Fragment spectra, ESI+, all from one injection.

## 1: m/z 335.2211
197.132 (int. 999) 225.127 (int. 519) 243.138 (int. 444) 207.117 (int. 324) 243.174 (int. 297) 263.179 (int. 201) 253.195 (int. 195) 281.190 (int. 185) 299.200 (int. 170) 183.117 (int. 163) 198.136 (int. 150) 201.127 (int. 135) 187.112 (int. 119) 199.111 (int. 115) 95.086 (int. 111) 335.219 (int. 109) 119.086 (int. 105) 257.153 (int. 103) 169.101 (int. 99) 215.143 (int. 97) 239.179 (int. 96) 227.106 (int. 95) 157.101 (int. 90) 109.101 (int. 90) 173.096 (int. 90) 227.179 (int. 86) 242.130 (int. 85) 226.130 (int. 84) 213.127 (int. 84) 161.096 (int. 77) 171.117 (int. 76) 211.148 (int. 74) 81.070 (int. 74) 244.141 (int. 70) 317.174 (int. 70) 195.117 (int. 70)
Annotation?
By mass alone: 171.117 C13H15+, 157.101 C12H13+, 119.086 C9H11+, 109.101 C8H13+. Elutes at 2812 s.

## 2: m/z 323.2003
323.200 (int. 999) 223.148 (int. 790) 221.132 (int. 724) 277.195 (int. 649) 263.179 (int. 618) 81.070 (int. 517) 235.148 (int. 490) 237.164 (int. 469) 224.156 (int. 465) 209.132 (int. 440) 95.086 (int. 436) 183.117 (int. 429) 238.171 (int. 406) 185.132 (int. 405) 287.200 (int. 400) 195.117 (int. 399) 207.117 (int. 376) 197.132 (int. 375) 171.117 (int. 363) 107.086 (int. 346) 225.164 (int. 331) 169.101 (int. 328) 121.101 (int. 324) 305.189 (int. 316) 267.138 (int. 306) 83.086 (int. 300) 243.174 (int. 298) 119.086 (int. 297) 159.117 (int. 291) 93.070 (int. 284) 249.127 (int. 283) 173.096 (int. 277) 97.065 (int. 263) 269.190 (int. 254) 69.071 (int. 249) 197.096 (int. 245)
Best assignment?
Reads as calcium adduct ion (CaC13H33NO5+). (p = 0.50). Elutes at 2809 s.

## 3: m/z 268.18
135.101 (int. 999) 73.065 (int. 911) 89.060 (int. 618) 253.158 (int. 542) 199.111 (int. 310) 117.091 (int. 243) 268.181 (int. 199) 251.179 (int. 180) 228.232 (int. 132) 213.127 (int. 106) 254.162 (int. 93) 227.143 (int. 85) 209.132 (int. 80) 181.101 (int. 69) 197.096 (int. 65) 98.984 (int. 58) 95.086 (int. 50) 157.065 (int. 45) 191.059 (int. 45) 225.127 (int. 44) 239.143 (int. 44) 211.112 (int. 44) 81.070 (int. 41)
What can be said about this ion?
By mass alone: 117.091 C6H13O2+. Elutes at 2805 s.

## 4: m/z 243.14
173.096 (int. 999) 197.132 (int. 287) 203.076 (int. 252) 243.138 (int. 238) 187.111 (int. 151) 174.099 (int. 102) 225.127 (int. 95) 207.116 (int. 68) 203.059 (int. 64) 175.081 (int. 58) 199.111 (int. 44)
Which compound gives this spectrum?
Unknown. Elutes at 2808 s.

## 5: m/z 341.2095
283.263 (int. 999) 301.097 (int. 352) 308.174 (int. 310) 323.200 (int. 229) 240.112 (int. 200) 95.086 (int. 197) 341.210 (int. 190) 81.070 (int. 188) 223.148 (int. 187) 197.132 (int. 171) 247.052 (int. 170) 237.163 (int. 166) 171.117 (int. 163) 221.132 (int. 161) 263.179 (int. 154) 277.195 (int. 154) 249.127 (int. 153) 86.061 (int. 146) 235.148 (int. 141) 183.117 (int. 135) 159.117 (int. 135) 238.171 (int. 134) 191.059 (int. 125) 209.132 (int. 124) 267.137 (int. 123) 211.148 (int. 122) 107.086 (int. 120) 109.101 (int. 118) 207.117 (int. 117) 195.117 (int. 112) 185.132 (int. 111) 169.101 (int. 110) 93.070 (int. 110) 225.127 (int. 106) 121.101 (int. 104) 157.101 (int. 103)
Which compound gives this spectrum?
By mass alone: 171.117 C13H15+, 169.101 C13H13+, 159.117 C12H15+, 157.101 C12H13+, 121.101 C9H13+, 109.101 C8H13+, 107.086 C8H11+, 95.086 C7H11+. Elutes at 2812 s.

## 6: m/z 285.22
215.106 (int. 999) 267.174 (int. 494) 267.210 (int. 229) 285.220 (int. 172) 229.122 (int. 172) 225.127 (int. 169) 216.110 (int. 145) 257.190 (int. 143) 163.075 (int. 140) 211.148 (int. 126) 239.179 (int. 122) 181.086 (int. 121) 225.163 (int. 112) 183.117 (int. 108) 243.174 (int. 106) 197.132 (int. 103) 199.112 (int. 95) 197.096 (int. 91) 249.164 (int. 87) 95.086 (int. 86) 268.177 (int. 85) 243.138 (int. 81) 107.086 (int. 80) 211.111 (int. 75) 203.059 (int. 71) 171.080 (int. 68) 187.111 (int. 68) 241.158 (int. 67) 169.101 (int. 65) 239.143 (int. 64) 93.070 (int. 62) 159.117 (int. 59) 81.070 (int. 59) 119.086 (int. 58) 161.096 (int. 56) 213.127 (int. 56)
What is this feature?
By mass alone: 169.101 C13H13+, 159.117 C12H15+, 119.086 C9H11+, 107.086 C8H11+. Elutes at 2810 s.

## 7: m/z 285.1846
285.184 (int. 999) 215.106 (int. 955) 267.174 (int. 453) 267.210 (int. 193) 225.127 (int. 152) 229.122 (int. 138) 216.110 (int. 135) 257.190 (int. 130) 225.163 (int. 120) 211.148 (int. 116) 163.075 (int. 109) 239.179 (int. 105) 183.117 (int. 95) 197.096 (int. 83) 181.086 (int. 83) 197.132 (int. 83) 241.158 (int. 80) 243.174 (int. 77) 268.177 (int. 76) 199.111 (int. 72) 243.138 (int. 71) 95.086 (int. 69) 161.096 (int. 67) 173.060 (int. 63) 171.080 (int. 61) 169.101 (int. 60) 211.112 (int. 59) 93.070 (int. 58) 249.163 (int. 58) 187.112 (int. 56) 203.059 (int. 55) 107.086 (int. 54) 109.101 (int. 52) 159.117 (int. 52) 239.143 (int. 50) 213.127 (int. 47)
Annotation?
By mass alone: 169.101 C13H13+, 159.117 C12H15+, 109.101 C8H13+, 107.086 C8H11+. Elutes at 2807 s.

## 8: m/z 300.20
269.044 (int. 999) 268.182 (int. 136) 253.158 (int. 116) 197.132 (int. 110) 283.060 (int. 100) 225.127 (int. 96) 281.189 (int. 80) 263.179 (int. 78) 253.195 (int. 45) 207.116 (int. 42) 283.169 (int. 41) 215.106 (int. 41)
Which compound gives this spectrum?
Reads as calcium adduct ion (CaC16H31NNa+). (p = 0.53). Elutes at 2808 s.

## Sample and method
Source: Aspergillus wentii
Instrument: Q Exactive
Study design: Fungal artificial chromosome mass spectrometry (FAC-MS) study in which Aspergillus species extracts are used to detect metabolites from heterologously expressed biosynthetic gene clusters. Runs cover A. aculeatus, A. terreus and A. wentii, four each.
Title: FAC-MS A terreus
